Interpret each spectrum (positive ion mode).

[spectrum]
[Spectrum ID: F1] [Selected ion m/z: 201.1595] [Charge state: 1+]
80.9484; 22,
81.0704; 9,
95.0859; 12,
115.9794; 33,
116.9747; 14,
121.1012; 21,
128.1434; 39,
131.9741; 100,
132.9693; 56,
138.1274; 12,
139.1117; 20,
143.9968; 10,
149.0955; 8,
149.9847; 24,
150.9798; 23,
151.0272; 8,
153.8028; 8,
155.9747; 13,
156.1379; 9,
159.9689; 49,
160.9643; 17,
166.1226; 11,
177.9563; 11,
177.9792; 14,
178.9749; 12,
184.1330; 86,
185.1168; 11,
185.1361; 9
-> Tentative composition C10H21N2O2+. Much of the strong signal is not assigned to this ion. Elutes at 2.4 min.

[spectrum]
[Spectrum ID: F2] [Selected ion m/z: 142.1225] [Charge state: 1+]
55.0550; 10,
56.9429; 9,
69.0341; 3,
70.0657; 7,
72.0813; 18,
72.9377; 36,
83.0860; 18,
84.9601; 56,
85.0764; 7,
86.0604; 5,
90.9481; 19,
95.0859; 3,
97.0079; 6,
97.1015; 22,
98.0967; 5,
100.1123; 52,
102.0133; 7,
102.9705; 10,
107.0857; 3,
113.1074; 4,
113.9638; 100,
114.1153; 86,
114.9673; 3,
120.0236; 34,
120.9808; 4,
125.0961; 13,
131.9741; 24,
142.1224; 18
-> The ion is C8H16NO+. Possibly formed in the source. Much of the strong signal is not assigned to this ion. Elutes at 2.5 min.

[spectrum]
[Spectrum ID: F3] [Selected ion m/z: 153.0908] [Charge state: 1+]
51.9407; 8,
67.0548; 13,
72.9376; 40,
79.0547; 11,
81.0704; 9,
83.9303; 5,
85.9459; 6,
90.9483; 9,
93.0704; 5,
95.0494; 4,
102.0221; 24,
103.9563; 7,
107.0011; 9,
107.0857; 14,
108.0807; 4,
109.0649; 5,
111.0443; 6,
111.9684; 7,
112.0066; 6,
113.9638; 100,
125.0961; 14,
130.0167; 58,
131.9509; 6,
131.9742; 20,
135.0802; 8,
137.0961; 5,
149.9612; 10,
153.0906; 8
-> The ion is C9H13O2+. A better scan would help confirm this. Much of the strong signal is not assigned to this ion. Elutes at 2.5 min.

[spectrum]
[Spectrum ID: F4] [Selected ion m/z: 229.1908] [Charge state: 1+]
65.9138; 6,
71.0713; 6,
86.0606; 7 [C4H8NO+ (C8H17NO lost)],
99.9554; 6,
100.1124; 90 [C6H14N+ (C6H11NO2 lost)],
112.8636; 6,
120.0874; 6,
156.1382; 48 [C9H18NO+ (C3H7NO lost)],
173.1646; 100 [C9H21N2O+ (C3H4O lost)],
174.1684; 7,
229.1908; 35 [C12H25N2O2+ (precursor)]
-> Likely N-[6-(propanoylamino)hexyl]propanamide, CCC(=O)NCCCCCCNC(=O)CC (C12H24N2O2, [M+H]+). Likely class: Carboxylic acids and derivatives. Elutes at 2.6 min.
Chance of each structure for C12H24N2O2 [M+H]+: N-[6-(propanoylamino)hexyl]propanamide, CCC(=O)NCCCCCCNC(=O)CC (73%); other (27%)

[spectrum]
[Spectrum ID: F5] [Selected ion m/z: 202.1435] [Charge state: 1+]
55.0550; 3,
69.0705; 11 [C5H9+ (C5H11NO3 lost)],
79.0548; 4 [C6H7+ (C4H13NO3 lost)],
81.0704; 12 [C6H9+ (C4H11NO3 lost)],
83.0496; 3,
86.0605; 3,
93.0702; 9 [C7H9+ (C3H11NO3 lost)],
95.0860; 4 [C7H11+ (C3H9NO3 lost)],
97.0652; 5 [C6H9O+ (C4H11NO2 lost)],
97.1015; 8 [C7H13+ (C3H7NO3 lost)],
100.0760; 3,
107.0857; 5 [C8H11+ (C2H9NO3 lost)],
111.1169; 3,
121.1012; 47 [C9H13+ (CH7NO3 lost)],
122.1046; 5,
128.1434; 5 [C8H18N+ (C2H2O3 lost)],
131.0855; 5 [C10H11+ (H9NO3 lost)],
132.9694; 5,
138.1275; 23 [C9H16N+ (CH2O2 + H2O lost)],
139.1116; 28 [C9H15O+ (CH5NO2 lost)],
149.0960; 10 [C10H13O+ (2 H2O + NH3 lost)],
156.1382; 17 [C9H18NO+ (CH2O2 lost)],
160.9640; 2,
166.1225; 14 [C10H16NO+ (2 H2O lost)],
167.1064; 4 [C10H15O2+ (H2O + NH3 lost)],
184.1330; 100 [C10H18NO2+ (H2O lost)],
185.1172; 3,
185.1363; 14
-> [M+H]+ of C10H19NO3; best candidate, uncertain: 10-amino-10-oxodecanoic acid, NC(=O)CCCCCCCCC(=O)O. Likely class: Fatty Acyls. Elutes at 2.9 min.
Chance of each structure for C10H19NO3 [M+H]+: 10-amino-10-oxodecanoic acid, NC(=O)CCCCCCCCC(=O)O (61%); 8-amino-3,6-dimethyl-8-oxooctanoic acid, CC(CCC(C)CC(=O)O)CC(N)=O (8%); other (31%)

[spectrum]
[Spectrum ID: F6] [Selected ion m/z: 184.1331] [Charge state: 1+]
69.0705; 26 [C5H9+ (C5H9NO2 lost)],
72.0814; 13 [C4H10N+ (C6H8O2 lost)],
79.0548; 14 [C6H7+ (C4H11NO2 lost)],
81.0704; 25 [C6H9+ (C4H9NO2 lost)],
84.9602; 100,
93.0703; 29 [C7H9+ (C3H9NO2 lost)],
95.0859; 13 [C7H11+ (C3H7NO2 lost)],
97.0652; 19 [C6H9O+ (C4H9NO lost)],
97.1015; 26 [C7H13+ (C3H5NO2 lost)],
102.9705; 16,
107.0856; 14 [C8H11+ (C2H7NO2 lost)],
113.9638; 36,
114.9564; 27,
114.9639; 18,
114.9674; 12,
115.9643; 17,
116.9720; 24,
117.9799; 33,
121.1012; 77 [C9H13+ (CH5NO2 lost)],
122.1046; 14,
138.1276; 49 [C9H16N+ (CH2O2 lost)],
139.1116; 41 [C9H15O+ (CH3NO lost)],
143.9966; 14,
156.1383; 16 [C9H18NO+ (CO lost)],
161.9692; 14,
162.0071; 22,
166.1227; 13 [C10H16NO+ (H2O lost)],
184.1330; 56 [C10H18NO2+ (precursor)]
-> The ion is C10H18NO2+. Elutes at 2.9 min.
Chance of each structure: 10-amino-10-oxodecanoic acid, NC(=O)CCCCCCCCC(=O)O as [M+H-H2O]+ (13%); azacycloundecane-2,11-dione, O=C1CCCCCCCCC(=O)N1 as [M+H]+ (4%); other (83%)

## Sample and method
Sample origin: Homo sapiens
MS platform: Q Exactive
Study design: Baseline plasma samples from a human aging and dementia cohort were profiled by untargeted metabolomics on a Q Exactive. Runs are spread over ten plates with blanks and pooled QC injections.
This injection: material: blood plasma
Study: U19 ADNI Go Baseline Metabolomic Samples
Keywords: plasma
MassIVE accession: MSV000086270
